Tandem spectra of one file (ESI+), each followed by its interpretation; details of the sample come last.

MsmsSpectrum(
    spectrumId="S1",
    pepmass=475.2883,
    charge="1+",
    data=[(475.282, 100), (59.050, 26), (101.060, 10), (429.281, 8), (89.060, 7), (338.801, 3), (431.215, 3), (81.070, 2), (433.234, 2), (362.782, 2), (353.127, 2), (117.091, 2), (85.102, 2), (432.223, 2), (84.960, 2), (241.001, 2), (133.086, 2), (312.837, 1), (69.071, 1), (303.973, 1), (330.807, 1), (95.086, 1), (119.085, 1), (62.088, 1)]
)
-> Fragments with one fitting formula: 133.086 C6H13O3+, 117.091 C6H13O2+, 101.060 C5H9O2+, 95.086 C7H11+, 89.060 C4H9O2+, 85.102 C6H13+, 81.070 C6H9+. Commonly read as 89.060 (polyethylene glycol unit), though other structures fit. Elutes at 25.6 min.

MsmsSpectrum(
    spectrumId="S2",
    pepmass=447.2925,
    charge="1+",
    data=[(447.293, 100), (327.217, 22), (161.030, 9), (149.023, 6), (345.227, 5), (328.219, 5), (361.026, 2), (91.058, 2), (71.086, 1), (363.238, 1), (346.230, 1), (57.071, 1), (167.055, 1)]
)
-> [M+Na]+ of C21H44O8; best candidate, uncertain: PPG (7), CC(O)COC(C)COC(C)COC(C)COC(C)COC(C)COC(C)CO. This ion alone may not settle the call. Elutes at 25.8 min.
Annotated peaks: 447.293: C21H44NaO8+ (precursor) | 363.238: C18H35O7+ (loss of C3H9NaO) | 345.227: C18H33O6+ | 327.217: C18H31O5+ | 167.055: C5H11O6+ | 71.086: C5H11+ | 57.071: C4H9+

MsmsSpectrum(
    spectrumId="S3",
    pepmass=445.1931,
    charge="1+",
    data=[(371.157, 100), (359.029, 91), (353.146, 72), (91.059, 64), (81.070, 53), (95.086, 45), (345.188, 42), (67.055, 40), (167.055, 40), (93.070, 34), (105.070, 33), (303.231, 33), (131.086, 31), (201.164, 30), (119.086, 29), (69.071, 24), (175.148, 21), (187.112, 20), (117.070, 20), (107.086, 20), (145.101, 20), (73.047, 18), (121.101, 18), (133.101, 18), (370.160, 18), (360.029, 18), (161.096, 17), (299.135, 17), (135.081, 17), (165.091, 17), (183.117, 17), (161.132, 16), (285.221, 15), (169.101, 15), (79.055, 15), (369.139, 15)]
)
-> Mass differences fit C6H10O4 to 299.135. Fragments with one fitting formula: 169.101 C13H13+, 161.096 C11H13O+, 135.081 C9H11O+, 133.101 C10H13+, 131.086 C10H11+, 121.101 C9H13+, 119.086 C9H11+, 117.070 C9H9+, 107.086 C8H11+, 105.070 C8H9+, 95.086 C7H11+, 93.070 C7H9+, 81.070 C6H9+, 79.055 C6H7+, 69.071 C5H9+, 67.055 C5H7+. Elutes at 25.8 min.

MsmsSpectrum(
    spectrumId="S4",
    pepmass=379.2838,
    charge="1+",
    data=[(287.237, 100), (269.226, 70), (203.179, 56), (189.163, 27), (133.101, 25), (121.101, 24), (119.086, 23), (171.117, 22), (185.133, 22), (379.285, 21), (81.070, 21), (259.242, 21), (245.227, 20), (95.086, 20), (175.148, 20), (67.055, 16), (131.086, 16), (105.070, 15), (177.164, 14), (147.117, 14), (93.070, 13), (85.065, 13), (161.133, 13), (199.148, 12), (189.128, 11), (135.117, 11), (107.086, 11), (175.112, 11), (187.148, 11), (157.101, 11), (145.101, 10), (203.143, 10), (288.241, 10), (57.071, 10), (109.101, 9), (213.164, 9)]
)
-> Composition C23H39O4+; not identified further. Likely class: Glycerolipids. Elutes at 25.8 min.
Annotated peaks: 379.285: C23H39O4+ (precursor) | 245.227: C18H29+ | 203.179: C15H23+ | 203.143: C14H19O+ | 199.148: C15H19+ | 189.163: C14H21+ | 189.128: C13H17O+ | 187.148: C14H19+ | 185.133: C14H17+ | 177.164: C13H21+ | 175.148: C13H19+ | 175.112: C12H15O+ | 171.117: C13H15+ | 161.133: C12H17+ | 157.101: C12H13+ | 147.117: C11H15+ | 145.101: C11H13+ | 135.117: C10H15+ | 133.101: C10H13+ | 131.086: C10H11+ | 121.101: C9H13+ | 119.086: C9H11+ | 109.101: C8H13+ | 107.086: C8H11+ | 105.070: C8H9+ | 95.086: C7H11+ | 93.070: C7H9+ | 85.065: C5H9O+ | 81.070: C6H9+ | 67.055: C5H7+ | 57.071: C4H9+

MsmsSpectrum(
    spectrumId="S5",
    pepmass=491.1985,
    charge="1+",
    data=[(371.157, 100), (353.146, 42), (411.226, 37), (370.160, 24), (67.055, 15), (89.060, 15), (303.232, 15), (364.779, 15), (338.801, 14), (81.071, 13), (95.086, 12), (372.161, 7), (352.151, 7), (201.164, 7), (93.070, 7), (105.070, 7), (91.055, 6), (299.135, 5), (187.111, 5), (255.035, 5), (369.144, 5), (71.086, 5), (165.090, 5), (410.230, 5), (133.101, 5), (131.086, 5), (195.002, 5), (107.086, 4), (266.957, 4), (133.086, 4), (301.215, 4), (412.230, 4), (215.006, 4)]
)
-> Candidate ion formulas, none certain: C19H31N4O11+, score 0.31. Fragments with one fitting formula: 105.070 C8H9+, 95.086 C7H11+, 93.070 C7H9+, 91.055 C7H7+, 89.060 C4H9O2+, 81.071 C6H9+, 67.055 C5H7+. Commonly read as 89.060 (polyethylene glycol unit), though other structures fit. Elutes at 25.9 min.

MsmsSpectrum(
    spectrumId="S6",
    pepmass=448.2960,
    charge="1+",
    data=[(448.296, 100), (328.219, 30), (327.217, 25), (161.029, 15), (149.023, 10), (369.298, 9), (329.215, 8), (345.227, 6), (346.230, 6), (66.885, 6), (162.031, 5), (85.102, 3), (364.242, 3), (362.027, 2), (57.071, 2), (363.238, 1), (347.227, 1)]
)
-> Fragments with one fitting formula: 85.102 C6H13+, 57.071 C4H9+. Elutes at 25.9 min.

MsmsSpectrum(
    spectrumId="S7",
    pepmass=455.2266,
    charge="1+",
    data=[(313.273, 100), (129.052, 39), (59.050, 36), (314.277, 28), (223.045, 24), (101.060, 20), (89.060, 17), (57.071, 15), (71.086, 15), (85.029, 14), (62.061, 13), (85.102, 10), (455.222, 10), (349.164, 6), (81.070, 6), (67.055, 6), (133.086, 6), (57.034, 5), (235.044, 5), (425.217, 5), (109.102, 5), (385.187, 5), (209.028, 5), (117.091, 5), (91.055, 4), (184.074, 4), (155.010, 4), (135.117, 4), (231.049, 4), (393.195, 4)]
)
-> Fragments with one fitting formula: 133.086 C6H13O3+, 109.102 C8H13+, 101.060 C5H9O2+, 89.060 C4H9O2+, 85.102 C6H13+, 85.029 C4H5O2+, 81.070 C6H9+, 71.086 C5H11+, 59.050 C3H7O+, 57.034 C3H5O+. Commonly read as 89.060 (polyethylene glycol unit), though other structures fit. Elutes at 25.9 min.

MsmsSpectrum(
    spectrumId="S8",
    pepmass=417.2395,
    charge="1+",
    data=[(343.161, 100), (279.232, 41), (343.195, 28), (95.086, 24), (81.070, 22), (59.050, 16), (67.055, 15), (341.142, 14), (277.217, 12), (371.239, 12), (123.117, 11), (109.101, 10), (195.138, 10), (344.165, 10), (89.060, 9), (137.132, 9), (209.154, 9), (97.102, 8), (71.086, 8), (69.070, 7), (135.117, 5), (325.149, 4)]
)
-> Fragments with one fitting formula: 137.132 C10H17+, 123.117 C9H15+, 109.101 C8H13+, 97.102 C7H13+, 95.086 C7H11+, 89.060 C4H9O2+, 81.070 C6H9+, 71.086 C5H11+, 69.070 C5H9+, 67.055 C5H7+. Elutes at 25.9 min.

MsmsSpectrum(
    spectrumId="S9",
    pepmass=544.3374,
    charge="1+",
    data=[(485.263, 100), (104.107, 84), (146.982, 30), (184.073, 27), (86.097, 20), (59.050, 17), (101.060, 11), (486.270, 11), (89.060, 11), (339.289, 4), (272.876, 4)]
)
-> Composition C26H52NNaO7P+; not identified further. Elutes at 26.5 min.
Annotated peaks: 339.289: C19H40NaO3+ | 146.982: C2H5NaO4P+ | 104.107: C5H14NO+ | 101.060: C5H9O2+ | 86.097: C5H12N+ | 59.050: C3H7O+

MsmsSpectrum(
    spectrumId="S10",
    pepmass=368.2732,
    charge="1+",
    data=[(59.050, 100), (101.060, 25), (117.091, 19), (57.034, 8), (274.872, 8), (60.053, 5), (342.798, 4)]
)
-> Fragments with one fitting formula: 117.091 C6H13O2+, 101.060 C5H9O2+. Elutes at 26.6 min.

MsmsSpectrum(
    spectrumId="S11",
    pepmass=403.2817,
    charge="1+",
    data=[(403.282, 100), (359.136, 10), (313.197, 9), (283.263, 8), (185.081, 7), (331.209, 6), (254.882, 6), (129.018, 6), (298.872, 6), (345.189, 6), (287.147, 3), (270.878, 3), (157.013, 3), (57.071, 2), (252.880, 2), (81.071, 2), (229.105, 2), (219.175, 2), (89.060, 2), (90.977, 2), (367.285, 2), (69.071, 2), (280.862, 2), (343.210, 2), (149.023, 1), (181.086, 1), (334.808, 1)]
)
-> Fragments with one fitting formula: 89.060 C4H9O2+, 81.071 C6H9+, 69.071 C5H9+. Commonly read as 89.060 (polyethylene glycol unit), though other structures fit. Elutes at 26.6 min.

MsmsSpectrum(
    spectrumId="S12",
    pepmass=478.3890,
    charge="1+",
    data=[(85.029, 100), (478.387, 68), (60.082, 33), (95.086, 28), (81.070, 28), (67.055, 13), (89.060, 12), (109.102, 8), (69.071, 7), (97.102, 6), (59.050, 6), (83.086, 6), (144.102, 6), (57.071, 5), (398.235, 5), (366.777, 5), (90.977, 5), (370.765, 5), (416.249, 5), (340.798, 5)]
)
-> Fragments with one fitting formula: 144.102 C7H14NO2+, 109.102 C8H13+, 97.102 C7H13+, 95.086 C7H11+, 89.060 C4H9O2+, 85.029 C4H5O2+, 83.086 C6H11+, 81.070 C6H9+, 69.071 C5H9+, 67.055 C5H7+, 59.050 C3H7O+, 57.071 C4H9+. Commonly read as 85.029 (the acylcarnitine marker), though other structures fit. Elutes at 26.7 min.

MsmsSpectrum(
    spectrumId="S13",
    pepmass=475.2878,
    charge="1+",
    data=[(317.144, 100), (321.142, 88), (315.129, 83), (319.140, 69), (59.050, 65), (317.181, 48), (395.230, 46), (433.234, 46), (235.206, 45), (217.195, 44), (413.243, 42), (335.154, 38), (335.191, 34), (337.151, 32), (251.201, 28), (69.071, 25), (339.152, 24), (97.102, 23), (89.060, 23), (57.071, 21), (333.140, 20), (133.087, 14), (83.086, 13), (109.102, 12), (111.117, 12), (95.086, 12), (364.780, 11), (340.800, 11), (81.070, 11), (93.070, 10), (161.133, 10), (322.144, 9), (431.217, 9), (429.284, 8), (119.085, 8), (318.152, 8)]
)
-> Fragments with one fitting formula: 161.133 C12H17+, 133.087 C6H13O3+, 119.085 C9H11+, 111.117 C8H15+, 109.102 C8H13+, 97.102 C7H13+, 95.086 C7H11+, 93.070 C7H9+, 89.060 C4H9O2+, 83.086 C6H11+, 81.070 C6H9+. Commonly read as 89.060 (polyethylene glycol unit), though other structures fit. Elutes at 26.9 min.

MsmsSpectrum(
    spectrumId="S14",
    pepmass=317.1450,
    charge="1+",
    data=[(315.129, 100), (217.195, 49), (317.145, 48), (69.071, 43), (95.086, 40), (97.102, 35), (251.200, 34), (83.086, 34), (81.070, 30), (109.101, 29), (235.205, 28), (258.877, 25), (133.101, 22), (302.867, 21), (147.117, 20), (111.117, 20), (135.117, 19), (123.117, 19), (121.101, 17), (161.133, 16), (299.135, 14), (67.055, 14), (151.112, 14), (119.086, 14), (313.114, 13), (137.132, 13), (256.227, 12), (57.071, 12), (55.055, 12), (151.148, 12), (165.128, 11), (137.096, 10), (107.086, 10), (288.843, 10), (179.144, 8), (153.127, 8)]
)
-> Mass differences fit H2O to 299.135. Fragments with one fitting formula: 111.117 C8H15+, 109.101 C8H13+, 107.086 C8H11+, 97.102 C7H13+, 95.086 C7H11+, 83.086 C6H11+, 81.070 C6H9+, 69.071 C5H9+, 67.055 C5H7+, 55.055 C4H7+. Elutes at 26.9 min.

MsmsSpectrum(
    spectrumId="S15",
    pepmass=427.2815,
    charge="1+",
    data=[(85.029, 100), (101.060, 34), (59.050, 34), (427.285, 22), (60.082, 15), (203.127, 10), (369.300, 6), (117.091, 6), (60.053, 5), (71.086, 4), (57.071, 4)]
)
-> Fragments with one fitting formula: 117.091 C6H13O2+, 101.060 C5H9O2+, 85.029 C4H5O2+. Commonly read as 85.029 (the acylcarnitine marker), though other structures fit. Elutes at 26.9 min.

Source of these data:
Sample origin: Vulcanidas insolatus
MS platform: Q Exactive
Preparation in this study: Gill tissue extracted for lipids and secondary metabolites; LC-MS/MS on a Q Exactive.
This injection: material: gill tissue
Study: Bathymodiolus comp
